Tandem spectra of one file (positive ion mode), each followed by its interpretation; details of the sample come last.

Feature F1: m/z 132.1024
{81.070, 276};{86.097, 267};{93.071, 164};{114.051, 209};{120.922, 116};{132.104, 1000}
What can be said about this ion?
Ion C6H14NO2+, likely [M+H]+ of C6H13NO2; structure open. Retention time: 232 s.

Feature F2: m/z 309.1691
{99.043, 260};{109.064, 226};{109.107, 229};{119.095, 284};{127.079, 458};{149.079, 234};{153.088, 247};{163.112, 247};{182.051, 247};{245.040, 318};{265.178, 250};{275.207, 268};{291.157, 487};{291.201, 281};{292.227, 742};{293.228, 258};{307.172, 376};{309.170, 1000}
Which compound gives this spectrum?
Ion formula probably C17H25O5+. The call may need more than this one scan. Some main peaks are unassigned, so the spectrum may be mixed. Retention time: 212 s.

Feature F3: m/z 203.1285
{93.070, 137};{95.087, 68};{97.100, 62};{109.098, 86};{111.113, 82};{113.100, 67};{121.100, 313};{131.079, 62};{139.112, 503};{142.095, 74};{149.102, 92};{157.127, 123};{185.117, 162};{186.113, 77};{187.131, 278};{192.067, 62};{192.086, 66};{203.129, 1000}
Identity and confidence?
The ion is C10H19O4+. Retention time: 210 s.

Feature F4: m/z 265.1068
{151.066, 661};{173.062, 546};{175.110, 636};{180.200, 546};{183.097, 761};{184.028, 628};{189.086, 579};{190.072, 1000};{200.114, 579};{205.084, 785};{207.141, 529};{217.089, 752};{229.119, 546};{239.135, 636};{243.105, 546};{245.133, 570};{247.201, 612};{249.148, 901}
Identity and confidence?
Ion formula probably C14H17O5+. A better scan would help confirm this. Some main peaks are unassigned, so the spectrum may be mixed. Retention time: 219 s.

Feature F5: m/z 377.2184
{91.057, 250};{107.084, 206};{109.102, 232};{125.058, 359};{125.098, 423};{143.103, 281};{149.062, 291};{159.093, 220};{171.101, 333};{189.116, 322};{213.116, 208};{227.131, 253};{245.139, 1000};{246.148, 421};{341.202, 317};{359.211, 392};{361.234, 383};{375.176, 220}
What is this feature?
Ion formula probably C18H33O8+. The call may need more than this one scan. Some main peaks are unassigned, so the spectrum may be mixed. Retention time: 223 s.

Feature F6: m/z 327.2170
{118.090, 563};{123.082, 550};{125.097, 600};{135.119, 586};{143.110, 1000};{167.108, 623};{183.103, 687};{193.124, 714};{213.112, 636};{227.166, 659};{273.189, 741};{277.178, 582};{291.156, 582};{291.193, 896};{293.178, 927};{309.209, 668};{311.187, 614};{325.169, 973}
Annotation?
Ion formula probably C18H31O5+. A better scan would help confirm this. Retention time: 201 s.

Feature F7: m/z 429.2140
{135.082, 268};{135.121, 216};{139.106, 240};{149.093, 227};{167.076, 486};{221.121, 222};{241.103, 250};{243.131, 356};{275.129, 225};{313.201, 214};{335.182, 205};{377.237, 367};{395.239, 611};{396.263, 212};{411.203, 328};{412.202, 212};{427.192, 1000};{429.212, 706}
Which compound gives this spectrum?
Neutral losses: H2O to 411.203. Retention time: 229 s.

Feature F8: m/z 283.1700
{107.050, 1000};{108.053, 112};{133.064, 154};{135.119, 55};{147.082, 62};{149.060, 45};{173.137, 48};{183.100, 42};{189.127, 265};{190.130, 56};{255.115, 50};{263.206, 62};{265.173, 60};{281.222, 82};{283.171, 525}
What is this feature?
Ion formula probably C19H23O2+. A better scan would help confirm this. Retention time: 215 s.
Fragment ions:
  107.050 C7H7O+
  135.119 C10H15+
  147.082 C10H11O+
  149.060 C9H9O2+
  189.127 C13H17O+ (C6H6O lost)
  283.171 C19H23O2+ precursor

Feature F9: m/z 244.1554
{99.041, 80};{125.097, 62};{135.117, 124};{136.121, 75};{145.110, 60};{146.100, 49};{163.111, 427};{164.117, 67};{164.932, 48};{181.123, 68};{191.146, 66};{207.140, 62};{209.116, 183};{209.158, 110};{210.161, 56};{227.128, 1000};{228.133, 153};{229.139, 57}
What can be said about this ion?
Ion formula probably C12H22NO4+. Retention time: 219 s.
Fragment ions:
  125.097 C8H13O+
  135.117 C10H15+
  163.111 C11H15O+ (CH7NO3 lost)
  181.123 C11H17O2+ (CH5NO2 lost)
  227.128 C12H19O4+ (NH3 lost)

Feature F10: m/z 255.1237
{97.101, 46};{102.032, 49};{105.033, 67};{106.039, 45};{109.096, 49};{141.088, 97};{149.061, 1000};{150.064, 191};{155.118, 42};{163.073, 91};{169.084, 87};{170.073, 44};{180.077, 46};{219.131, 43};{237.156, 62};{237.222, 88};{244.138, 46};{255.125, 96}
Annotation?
Ion C13H19O5+, likely [M+H]+ of C13H18O5; structure open. A better scan would help confirm this. Retention time: 204 s.
Structure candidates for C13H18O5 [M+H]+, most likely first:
  14% 2-[2-(2-hydroxyethoxy)ethoxy]ethyl benzoate, O=C(OCCOCCOCCO)c1ccccc1
  86% none of these
Fragment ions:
  97.101 C7H13+
  105.033 C7H5O+
  149.061 C9H9O2+
  255.125 C13H19O5+ precursor

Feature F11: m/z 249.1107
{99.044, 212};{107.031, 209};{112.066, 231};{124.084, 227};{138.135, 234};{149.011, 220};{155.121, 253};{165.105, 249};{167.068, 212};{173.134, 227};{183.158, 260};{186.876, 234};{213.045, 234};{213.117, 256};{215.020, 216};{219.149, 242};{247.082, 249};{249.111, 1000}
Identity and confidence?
The ion is C12H18NaO4+. This ion alone may not settle the call. Some main peaks are unassigned, so the spectrum may be mixed. Retention time: 220 s.

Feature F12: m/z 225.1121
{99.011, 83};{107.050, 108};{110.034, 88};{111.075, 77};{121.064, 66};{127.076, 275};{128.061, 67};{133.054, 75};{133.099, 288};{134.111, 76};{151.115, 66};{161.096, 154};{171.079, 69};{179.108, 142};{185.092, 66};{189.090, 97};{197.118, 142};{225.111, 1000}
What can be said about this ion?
The ion is C12H17O4+. A better scan would help confirm this. Retention time: 209 s.

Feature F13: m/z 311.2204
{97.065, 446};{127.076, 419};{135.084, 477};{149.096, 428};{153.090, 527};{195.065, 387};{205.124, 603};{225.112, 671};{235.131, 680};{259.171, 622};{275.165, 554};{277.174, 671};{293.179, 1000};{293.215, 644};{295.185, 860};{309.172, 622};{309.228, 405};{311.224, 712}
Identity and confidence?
Ion formula probably C18H31O4+. A better scan would help confirm this. Some main peaks are unassigned, so the spectrum may be mixed. Retention time: 203 s.

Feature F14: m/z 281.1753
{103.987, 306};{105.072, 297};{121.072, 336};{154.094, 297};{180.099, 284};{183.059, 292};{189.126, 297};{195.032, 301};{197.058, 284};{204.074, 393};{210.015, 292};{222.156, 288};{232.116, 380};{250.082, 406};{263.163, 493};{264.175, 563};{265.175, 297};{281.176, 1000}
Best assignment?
Ion formula probably C16H25O4+. A better scan would help confirm this. Some main peaks are unassigned, so the spectrum may be mixed. Retention time: 227 s.

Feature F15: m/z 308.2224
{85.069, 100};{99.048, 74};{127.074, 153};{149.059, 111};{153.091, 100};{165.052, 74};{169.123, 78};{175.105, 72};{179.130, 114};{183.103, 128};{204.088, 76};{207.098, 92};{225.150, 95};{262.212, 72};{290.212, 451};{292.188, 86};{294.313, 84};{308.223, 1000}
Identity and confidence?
Ion formula probably C18H30NO3+. A better scan would help confirm this. Retention time: 226 s.

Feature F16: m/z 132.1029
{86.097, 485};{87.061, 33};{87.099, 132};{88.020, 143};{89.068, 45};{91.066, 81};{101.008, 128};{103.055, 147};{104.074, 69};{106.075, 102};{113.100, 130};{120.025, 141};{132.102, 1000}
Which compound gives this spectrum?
Ion C6H14NO2+, likely [M+H]+ of C6H13NO2; structure open. Retention time: 209 s.

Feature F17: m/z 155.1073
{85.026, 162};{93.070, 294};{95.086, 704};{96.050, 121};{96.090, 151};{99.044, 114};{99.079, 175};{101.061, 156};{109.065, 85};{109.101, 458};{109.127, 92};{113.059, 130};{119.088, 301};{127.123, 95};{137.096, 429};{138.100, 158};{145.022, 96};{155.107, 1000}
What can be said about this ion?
Ion C9H15O2+, likely [M+H]+ of C9H14O2; structure open. Retention time: 213 s.
Structure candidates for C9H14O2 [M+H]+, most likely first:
  19% Octahydrocoumarin, trans-(-)-, O=C1CCC2CCCCC2O1
  12% Godecke, O=C1CC2(CCCCC2)CO1
  9% 5-(1-methylcyclobutyl)oxolan-2-one, CC1(C2CCC(=O)O2)CCC1
  4% 8-methyl-2-oxaspiro[4.4]nonan-3-one, CC1CCC2(COC(=O)C2)C1
  56% none of these
Fragment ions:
  93.070 C7H9+ (C2H6O2 lost)
  95.086 C7H11+ (C2H4O2 lost)
  99.044 C5H7O2+ (C4H8 lost)
  101.061 C5H9O2+ (C4H6 lost)
  109.065 C7H9O+ (C2H6O lost)
  109.101 C8H13+ (CH2O2 lost)
  113.059 C6H9O2+ (C3H6 lost)
  119.088 C9H11+ (2 H2O lost)
  137.096 C9H13O+ (H2O lost)
  155.107 C9H15O2+ precursor

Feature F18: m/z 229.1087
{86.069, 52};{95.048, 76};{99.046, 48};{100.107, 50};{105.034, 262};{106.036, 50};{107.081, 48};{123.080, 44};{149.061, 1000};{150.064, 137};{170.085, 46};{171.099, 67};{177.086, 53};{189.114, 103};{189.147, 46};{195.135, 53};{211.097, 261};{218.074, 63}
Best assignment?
Ion formula probably C11H17O5+. Retention time: 201 s.
Fragment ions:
  99.046 C5H7O2+
  105.034 C7H5O+
  123.080 C8H11O+
  149.061 C9H9O2+ (C2H8O3 lost)
  211.097 C11H15O4+ (H2O lost)

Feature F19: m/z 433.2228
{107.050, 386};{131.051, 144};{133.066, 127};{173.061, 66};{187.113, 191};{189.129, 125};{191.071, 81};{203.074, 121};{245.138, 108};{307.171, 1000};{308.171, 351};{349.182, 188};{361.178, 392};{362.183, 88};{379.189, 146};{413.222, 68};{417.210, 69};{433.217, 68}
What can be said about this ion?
Ion C24H33O7+, likely [M+H]+ of C24H32O7; structure open. A better scan would help confirm this. Retention time: 217 s.
Fragment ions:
  107.050 C7H7O+
  131.051 C9H7O+
  133.066 C9H9O+
  173.061 C11H9O2+
  187.113 C13H15O+
  189.129 C13H17O+
  191.071 C11H11O3+
  203.074 C12H11O3+
  245.138 C12H21O5+
  307.171 C21H23O2+
  349.182 C23H25O3+ (CH8O4 lost)

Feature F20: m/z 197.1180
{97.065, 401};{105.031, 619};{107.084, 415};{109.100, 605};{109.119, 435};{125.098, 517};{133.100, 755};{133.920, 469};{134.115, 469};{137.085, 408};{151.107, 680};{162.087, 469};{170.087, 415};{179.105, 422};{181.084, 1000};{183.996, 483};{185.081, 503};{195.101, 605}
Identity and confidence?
Ion formula probably C11H17O3+. Some main peaks are unassigned, so the spectrum may be mixed. Retention time: 226 s.

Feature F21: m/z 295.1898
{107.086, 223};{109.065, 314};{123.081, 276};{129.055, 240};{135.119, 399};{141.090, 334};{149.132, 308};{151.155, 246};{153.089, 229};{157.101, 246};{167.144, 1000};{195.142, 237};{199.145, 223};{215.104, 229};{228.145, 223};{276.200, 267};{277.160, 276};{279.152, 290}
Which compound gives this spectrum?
Ion formula probably C17H27O4+. A better scan would help confirm this. Retention time: 203 s.

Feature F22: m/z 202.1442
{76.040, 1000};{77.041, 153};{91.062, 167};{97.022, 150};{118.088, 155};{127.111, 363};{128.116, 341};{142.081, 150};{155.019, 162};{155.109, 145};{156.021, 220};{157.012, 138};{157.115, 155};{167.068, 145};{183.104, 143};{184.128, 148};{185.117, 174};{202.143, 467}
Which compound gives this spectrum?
Ion C10H20NO3+, likely [M+H]+ of C10H19NO3; structure open. Retention time: 226 s.

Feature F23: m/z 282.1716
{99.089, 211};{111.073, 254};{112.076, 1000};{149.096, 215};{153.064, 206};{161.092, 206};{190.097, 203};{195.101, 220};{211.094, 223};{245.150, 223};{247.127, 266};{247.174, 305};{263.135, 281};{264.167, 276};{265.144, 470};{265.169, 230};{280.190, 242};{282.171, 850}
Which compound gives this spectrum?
Ion formula probably C15H24NO4+. A better scan would help confirm this. Retention time: 203 s.

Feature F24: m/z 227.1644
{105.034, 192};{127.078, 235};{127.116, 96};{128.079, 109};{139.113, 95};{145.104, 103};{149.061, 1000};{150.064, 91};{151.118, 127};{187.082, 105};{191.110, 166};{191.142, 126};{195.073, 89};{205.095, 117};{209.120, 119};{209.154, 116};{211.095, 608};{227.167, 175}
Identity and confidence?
Ion formula probably C13H23O3+. A better scan would help confirm this. Some main peaks are unassigned, so the spectrum may be mixed. Retention time: 207 s.

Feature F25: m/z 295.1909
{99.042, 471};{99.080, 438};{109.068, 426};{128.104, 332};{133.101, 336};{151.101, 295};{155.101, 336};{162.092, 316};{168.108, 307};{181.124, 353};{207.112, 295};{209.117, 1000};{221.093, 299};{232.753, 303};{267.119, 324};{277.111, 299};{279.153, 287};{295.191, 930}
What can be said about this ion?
Ion formula probably C17H27O4+. A better scan would help confirm this. Some main peaks are unassigned, so the spectrum may be mixed. Retention time: 226 s.

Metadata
Species: Homo sapiens
Acquired on: maXis
Preparation in this study: Swab samples, reversed-phase C18 column, positive ion mode LC-MS on a maXis qTOF instrument.
Method: C18 column, positive mode, maXis
Material: swab, nose
Study: Surferbiome Morocco
MassIVE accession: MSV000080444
